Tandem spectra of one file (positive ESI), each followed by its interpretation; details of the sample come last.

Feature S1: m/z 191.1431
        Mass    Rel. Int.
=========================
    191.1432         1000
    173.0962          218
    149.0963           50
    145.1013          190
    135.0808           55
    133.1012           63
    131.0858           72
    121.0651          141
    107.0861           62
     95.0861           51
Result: The ion is C13H19O+. Estimated probability 1.00. Retention 9.3 min.
Fragment ions: 191.1432 = precursor | 149.0963 = C10H13O+ (loss of C3H6) | 135.0808 = C9H11O+ (loss of C4H8) | 131.0858 = C10H11+ (loss of C3H8O) | 121.0651 = C8H9O+ (loss of C5H10) | 107.0861 = C8H11+ (loss of C5H8O) | 95.0861 = C7H11+ (loss of C6H8O)

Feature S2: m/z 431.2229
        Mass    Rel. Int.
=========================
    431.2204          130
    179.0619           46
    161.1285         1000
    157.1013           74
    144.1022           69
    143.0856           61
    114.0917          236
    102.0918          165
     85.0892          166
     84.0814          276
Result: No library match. No formula scored well. Low-mass fragments fit 161.1285 C7H17N2O2+, 144.1022 C7H14NO2+, 143.0856 C11H11+, 114.0917 C6H12NO+, 102.0918 C5H12NO+, 84.0814 C5H10N+. Commonly read as 84.0814 (lysine or pipecolate immonium), though other structures fit. Retention 9.3 min.

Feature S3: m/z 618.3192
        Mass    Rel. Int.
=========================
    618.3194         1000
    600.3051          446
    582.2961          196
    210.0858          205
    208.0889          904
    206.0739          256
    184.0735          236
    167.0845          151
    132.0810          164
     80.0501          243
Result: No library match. No formula scored well. Low-mass fragments fit 132.0810 C9H10N+. Retention 9.3 min.

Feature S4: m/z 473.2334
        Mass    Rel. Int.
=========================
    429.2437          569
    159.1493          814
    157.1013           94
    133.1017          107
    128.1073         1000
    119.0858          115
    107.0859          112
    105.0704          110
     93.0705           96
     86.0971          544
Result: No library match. No formula scored well. Neutral losses: CO2 to 429.2437. Low-mass fragments fit 159.1493 C8H19N2O+, 128.1073 C7H14NO+, 119.0858 C9H11+, 107.0859 C8H11+, 105.0704 C8H9+, 93.0705 C7H9+. Retention 9.3 min.

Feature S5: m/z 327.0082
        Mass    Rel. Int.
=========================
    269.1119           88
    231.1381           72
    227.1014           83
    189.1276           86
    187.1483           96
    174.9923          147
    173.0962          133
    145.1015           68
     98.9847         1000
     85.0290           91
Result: The ion is C9H19Cl3O4P+. This scan alone may not settle the call. Retention 9.3 min.

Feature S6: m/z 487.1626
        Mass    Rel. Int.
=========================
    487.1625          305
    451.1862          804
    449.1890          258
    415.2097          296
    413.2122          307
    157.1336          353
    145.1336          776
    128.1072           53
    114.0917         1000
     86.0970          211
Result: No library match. Formula candidates: C25H28ClN2O6+ 0.14. Neutral losses: HCl to 451.1862. Low-mass fragments fit 157.1336 C8H17N2O+, 145.1336 C7H17N2O+, 128.1072 C7H14NO+, 114.0917 C6H12NO+, 86.0970 C5H12N+. Commonly read as 86.0970 (leucine or isoleucine immonium), though other structures fit. Retention 9.3 min.

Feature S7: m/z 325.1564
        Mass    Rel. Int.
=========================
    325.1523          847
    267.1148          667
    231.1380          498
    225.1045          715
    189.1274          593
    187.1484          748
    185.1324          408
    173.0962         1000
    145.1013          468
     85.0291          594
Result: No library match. Formula candidates: C18H26ClO3+ 0.15. Retention 9.4 min.

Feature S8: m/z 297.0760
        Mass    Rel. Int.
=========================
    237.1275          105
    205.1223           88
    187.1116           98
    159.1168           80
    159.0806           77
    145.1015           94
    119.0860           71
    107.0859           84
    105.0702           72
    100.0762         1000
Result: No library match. No formula scored well. Low-mass fragments fit 100.0762 C5H10NO+. Retention 9.4 min.

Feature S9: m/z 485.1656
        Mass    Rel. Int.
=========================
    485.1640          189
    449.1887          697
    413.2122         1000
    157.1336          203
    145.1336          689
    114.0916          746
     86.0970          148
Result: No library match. No formula scored well. Low-mass fragments fit 157.1336 C8H17N2O+, 145.1336 C7H17N2O+, 114.0916 C6H12NO+, 86.0970 C5H12N+. Retention 9.4 min.

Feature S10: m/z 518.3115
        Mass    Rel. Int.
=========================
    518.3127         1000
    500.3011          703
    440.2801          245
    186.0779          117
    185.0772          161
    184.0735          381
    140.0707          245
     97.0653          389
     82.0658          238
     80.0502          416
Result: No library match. No formula scored well. Neutral losses: H2O to 500.3011. Low-mass fragments fit 140.0707 C7H10NO2+, 97.0653 C6H9O+. Retention 9.4 min.

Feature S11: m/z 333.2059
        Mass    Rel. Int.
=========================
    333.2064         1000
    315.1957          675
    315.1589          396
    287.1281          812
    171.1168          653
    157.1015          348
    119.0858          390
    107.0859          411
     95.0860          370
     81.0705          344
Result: The ion is C20H29O4+. Estimated probability 1.00. Retention 9.4 min.
Fragment ions: 333.2064 = precursor | 315.1957 = C20H27O3+ (loss of H2O) | 171.1168 = C13H15+ (loss of C7H14O4) | 119.0858 = C9H11+ | 107.0859 = C8H11+ | 95.0860 = C7H11+ | 81.0705 = C6H9+

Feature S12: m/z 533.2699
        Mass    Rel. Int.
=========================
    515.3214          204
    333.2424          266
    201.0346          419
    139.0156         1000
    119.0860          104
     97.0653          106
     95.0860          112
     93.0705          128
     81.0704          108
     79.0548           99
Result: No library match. No formula scored well. Low-mass fragments fit 119.0860 C9H11+, 97.0653 C6H9O+, 95.0860 C7H11+, 93.0705 C7H9+, 81.0704 C6H9+, 79.0548 C6H7+. Retention 9.4 min.

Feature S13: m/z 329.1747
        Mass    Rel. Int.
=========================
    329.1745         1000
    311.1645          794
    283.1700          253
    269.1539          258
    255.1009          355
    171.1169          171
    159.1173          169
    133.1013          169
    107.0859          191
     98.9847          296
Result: Tentatively Crocetin, CC(C=CC=C(C)C(=O)O)=CC=CC=C(C)C=CC=C(C)C(=O)O or a related isomer (C20H24O4, [M+H]+). Estimated probability 0.51. Retention 9.4 min.
Fragment ions: 329.1745 = precursor | 311.1645 = C20H23O3+ (loss of H2O) | 283.1700 = C19H23O2+ (loss of CH2O2) | 269.1539 = C18H21O2+ (loss of C2H4O2) | 171.1169 = C13H15+ (loss of C7H10O4) | 159.1173 = C12H15+ (loss of C8H10O4) | 107.0859 = C8H11+
Candidates for C20H24O4 [M+H]+, with the chance of each: Crocetin, CC(C=CC=C(C)C(=O)O)=CC=CC=C(C)C=CC=C(C)C(=O)O, p=39% | not listed, p=61%

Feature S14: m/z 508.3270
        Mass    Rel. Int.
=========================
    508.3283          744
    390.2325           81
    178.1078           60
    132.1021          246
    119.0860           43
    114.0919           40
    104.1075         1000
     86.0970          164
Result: Tentatively CCC=CCC=CCC=CCC=CCC=CCC(=O)OCC(O)COC(OCC[N+](C)(C)C)C(=O)[O-] or a related isomer (C28H45NO7, [M+H]+). Estimated probability 0.67. Retention 9.4 min.
Fragment ions: 508.3283 = precursor | 178.1078 = C7H16NO4+ | 132.1021 = C6H14NO2+ | 119.0860 = C9H11+ | 114.0919 = C6H12NO+ | 104.1075 = C5H14NO+ | 86.0970 = C5H12N+
Candidates for C28H45NO7 [M+H]+, with the chance of each: CCC=CCC=CCC=CCC=CCC=CCC(=O)OCC(O)COC(OCC[N+](C)(C)C)C(=O)[O-], p=67% | not listed, p=33%

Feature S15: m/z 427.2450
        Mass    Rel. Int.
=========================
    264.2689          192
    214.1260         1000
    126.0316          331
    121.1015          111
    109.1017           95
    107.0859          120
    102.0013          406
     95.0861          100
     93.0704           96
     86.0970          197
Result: The ion at 214.1260 would be the monomer if this is a proton-bound dimer. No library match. No formula scored well. Low-mass fragments fit 121.1015 C9H13+, 109.1017 C8H13+, 107.0859 C8H11+, 95.0861 C7H11+, 93.0704 C7H9+, 86.0970 C5H12N+. Commonly read as 86.0970 (leucine or isoleucine immonium), though other structures fit. Retention 9.4 min.

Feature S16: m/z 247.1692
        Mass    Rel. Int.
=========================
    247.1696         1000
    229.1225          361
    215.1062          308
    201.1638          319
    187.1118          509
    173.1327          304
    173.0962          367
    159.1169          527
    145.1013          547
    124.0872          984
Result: The ion is C16H23O2+. Estimated probability 1.00. Retention 9.5 min.
Fragment ions: 247.1696 = precursor | 201.1638 = C15H21+ (loss of CH2O2) | 187.1118 = C13H15O+ (loss of C3H8O) | 173.1327 = C13H17+ (loss of C3H6O2) | 173.0962 = C12H13O+ (loss of C4H10O) | 159.1169 = C12H15+ (loss of C4H8O2)

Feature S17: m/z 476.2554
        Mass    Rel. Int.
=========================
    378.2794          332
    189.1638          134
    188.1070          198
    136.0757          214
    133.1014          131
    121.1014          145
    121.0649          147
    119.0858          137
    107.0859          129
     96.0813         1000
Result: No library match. Formula candidates: C26H39NO5P+ 0.13. Neutral losses: H3PO4 to 378.2794. Low-mass fragments fit 136.0757 C8H10NO+, 121.1014 C9H13+, 121.0649 C8H9O+, 119.0858 C9H11+, 107.0859 C8H11+, 96.0813 C6H10N+. Commonly read as 136.0757 (tyrosine immonium), though other structures fit. Retention 9.5 min.

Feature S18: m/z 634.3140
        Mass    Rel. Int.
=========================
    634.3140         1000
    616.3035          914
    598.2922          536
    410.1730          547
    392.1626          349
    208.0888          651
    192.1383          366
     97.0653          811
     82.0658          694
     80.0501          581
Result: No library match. No formula scored well. Neutral losses: H2O to 616.3035. Low-mass fragments fit 97.0653 C6H9O+. Retention 9.5 min.

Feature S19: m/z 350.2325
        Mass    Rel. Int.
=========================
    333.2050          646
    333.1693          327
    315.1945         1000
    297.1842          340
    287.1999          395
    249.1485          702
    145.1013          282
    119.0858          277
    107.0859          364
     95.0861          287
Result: C20H32NO4+; most likely C20H28O4 as [M+NH4]+. No structure assigned. Estimated probability 0.94. Retention 9.5 min.
Fragment ions: 249.1485 = C15H21O3+ (loss of C5H11NO) | 119.0858 = C9H11+ | 107.0859 = C8H11+ | 95.0861 = C7H11+

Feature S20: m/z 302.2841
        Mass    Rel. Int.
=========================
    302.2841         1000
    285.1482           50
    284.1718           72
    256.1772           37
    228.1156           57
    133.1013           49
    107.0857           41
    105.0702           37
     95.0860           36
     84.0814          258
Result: Ion formula probably C21H36N+. Estimated probability 0.66. Retention 9.5 min.
Fragment ions: 302.2841 = precursor | 107.0857 = C8H11+ (loss of C13H25N) | 105.0702 = C8H9+ (loss of C13H27N) | 95.0860 = C7H11+ | 84.0814 = C5H10N+
Candidates for C21H35N [M+H]+, with the chance of each: CC(=N)C1CCC2C3CCC4CCCCC4(C)C3CCC12C, p=13% | CC(=N)C1CCC2C3CCC4CC(C)CCC4C3CCC12C, p=9% | CC=C1CCC2C3CCC4CC(N)CCC4(C)C3CCC12C, p=8% | not listed, p=70%

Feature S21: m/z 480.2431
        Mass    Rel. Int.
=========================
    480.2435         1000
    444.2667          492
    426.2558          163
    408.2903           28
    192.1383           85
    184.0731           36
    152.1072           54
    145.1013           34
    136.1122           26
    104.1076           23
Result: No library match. No formula scored well. Neutral losses: HCl to 444.2667. Low-mass fragments fit 152.1072 C9H14NO+, 136.1122 C9H14N+. Retention 9.6 min.

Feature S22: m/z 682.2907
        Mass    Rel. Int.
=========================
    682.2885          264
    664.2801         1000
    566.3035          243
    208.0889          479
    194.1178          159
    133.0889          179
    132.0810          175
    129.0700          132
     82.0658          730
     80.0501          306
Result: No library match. No formula scored well. Low-mass fragments fit 132.0810 C9H10N+, 129.0700 C10H9+. Retention 9.6 min.

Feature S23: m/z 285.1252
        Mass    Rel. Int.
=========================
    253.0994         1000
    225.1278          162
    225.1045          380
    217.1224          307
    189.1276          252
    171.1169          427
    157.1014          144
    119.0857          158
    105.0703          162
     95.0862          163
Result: Ion formula probably C15H22ClO3+. Estimated probability 0.64. Retention 9.6 min.
Fragment ions: 253.0994 = C14H18ClO2+ (loss of CH4O) | 225.1045 = C13H18ClO+ (loss of C2H4O2) | 217.1224 = C14H17O2+ (loss of CH5ClO) | 189.1276 = C13H17O+ (loss of C2H5ClO2) | 171.1169 = C13H15+ (loss of C2H7ClO3) | 119.0857 = C9H11+ (loss of C6H11ClO3) | 105.0703 = C8H9+ (loss of C7H13ClO3) | 95.0862 = C7H11+ (loss of C8H11ClO3)

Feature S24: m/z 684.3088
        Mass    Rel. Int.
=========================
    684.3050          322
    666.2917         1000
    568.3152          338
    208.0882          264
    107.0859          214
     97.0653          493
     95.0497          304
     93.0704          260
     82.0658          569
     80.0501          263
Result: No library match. No formula scored well. Low-mass fragments fit 107.0859 C8H11+, 97.0653 C6H9O+, 95.0497 C6H7O+, 93.0704 C7H9+. Retention 9.6 min.

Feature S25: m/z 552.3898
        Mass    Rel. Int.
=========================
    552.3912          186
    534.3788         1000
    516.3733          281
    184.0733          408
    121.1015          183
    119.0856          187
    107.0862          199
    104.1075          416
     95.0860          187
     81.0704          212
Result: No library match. No formula scored well. Low-mass fragments fit 121.1015 C9H13+, 119.0856 C9H11+, 107.0862 C8H11+, 104.1075 C5H14NO+, 95.0860 C7H11+, 81.0704 C6H9+. Commonly read as 104.1075 (choline), though other structures fit. Retention 9.7 min.

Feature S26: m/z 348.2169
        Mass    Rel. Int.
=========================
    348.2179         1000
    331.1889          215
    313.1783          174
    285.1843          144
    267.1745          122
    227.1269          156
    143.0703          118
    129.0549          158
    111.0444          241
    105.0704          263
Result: The ion is C20H30NO4+. This scan alone may not settle the call. Estimated probability 0.96. Retention 9.7 min.
Fragment ions: 348.2179 = precursor | 267.1745 = C19H23O+ (loss of CH7NO3) | 143.0703 = C7H11O3+ | 129.0549 = C6H9O3+ | 111.0444 = C6H7O2+ | 105.0704 = C8H9+

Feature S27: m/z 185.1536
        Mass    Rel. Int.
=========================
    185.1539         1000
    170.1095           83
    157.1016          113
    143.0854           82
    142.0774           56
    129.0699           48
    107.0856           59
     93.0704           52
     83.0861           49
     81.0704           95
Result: C11H21O2+; most likely C11H20O2 as [M+H]+. No structure assigned. Retention 9.7 min.

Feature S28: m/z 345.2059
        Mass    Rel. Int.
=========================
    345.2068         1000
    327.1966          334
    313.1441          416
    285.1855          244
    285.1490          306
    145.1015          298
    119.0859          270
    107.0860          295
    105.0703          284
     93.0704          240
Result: The ion is C21H29O4+. Estimated probability 1.00. Retention 9.7 min.
Fragment ions: 345.2068 = precursor | 327.1966 = C21H27O3+ (loss of H2O) | 285.1855 = C19H25O2+ (loss of C2H4O2) | 285.1490 = C18H21O3+ (loss of C3H8O) | 119.0859 = C9H11+ | 107.0860 = C8H11+ | 105.0703 = C8H9+ | 93.0704 = C7H9+

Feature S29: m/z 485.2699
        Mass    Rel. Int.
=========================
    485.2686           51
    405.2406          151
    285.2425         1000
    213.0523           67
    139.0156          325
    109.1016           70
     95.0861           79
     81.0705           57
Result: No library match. No formula scored well. Low-mass fragments fit 109.1016 C8H13+, 95.0861 C7H11+. Retention 9.7 min.

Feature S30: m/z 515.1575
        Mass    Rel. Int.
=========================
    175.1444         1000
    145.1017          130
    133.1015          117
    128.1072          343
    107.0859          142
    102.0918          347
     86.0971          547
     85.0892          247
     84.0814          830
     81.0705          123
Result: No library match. No formula scored well. Low-mass fragments fit 128.1072 C7H14NO+, 107.0859 C8H11+, 102.0918 C5H12NO+, 86.0971 C5H12N+. Commonly read as 86.0971 (leucine or isoleucine immonium), though other structures fit. Retention 9.7 min.

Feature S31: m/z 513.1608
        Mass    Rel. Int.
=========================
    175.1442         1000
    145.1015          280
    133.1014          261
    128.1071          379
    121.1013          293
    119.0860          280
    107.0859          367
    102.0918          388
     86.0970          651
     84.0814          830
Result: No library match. No formula scored well. Low-mass fragments fit 128.1071 C7H14NO+, 121.1013 C9H13+, 119.0860 C9H11+, 107.0859 C8H11+, 102.0918 C5H12NO+, 86.0970 C5H12N+. Commonly read as 86.0970 (leucine or isoleucine immonium), though other structures fit. Retention 9.7 min.

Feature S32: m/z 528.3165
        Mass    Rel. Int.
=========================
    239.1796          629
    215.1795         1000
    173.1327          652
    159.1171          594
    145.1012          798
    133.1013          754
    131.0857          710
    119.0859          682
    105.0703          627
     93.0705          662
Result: Ion formula probably C27H46NO9+. Estimated probability 0.60. Retention 9.7 min.
Fragment ions: 239.1796 = C18H23+ | 215.1795 = C16H23+ | 173.1327 = C13H17+ | 159.1171 = C12H15+ | 131.0857 = C10H11+ | 119.0859 = C9H11+ | 105.0703 = C8H9+ | 93.0705 = C7H9+

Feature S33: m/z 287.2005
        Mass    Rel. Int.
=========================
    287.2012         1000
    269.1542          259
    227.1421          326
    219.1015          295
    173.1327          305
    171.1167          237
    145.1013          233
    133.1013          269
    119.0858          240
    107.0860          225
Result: The ion is C19H27O2+. Estimated probability 1.00. Retention 9.8 min.
Fragment ions: 287.2012 = precursor | 173.1327 = C13H17+ (loss of C6H10O2) | 171.1167 = C13H15+ (loss of C6H12O2) | 119.0858 = C9H11+ (loss of C10H16O2) | 107.0860 = C8H11+ (loss of C11H16O2)

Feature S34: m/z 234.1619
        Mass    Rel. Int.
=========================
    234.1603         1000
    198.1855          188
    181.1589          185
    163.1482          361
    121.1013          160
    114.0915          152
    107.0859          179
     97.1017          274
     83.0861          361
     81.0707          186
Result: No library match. No formula scored well. Neutral losses: HCl to 198.1855. Low-mass fragments fit 163.1482 C12H19+, 121.1013 C9H13+, 114.0915 C6H12NO+, 107.0859 C8H11+, 97.1017 C7H13+, 83.0861 C6H11+. Retention 9.8 min.

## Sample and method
Source given for the study: environmental samples
MS platform: Q Exactive
Preparation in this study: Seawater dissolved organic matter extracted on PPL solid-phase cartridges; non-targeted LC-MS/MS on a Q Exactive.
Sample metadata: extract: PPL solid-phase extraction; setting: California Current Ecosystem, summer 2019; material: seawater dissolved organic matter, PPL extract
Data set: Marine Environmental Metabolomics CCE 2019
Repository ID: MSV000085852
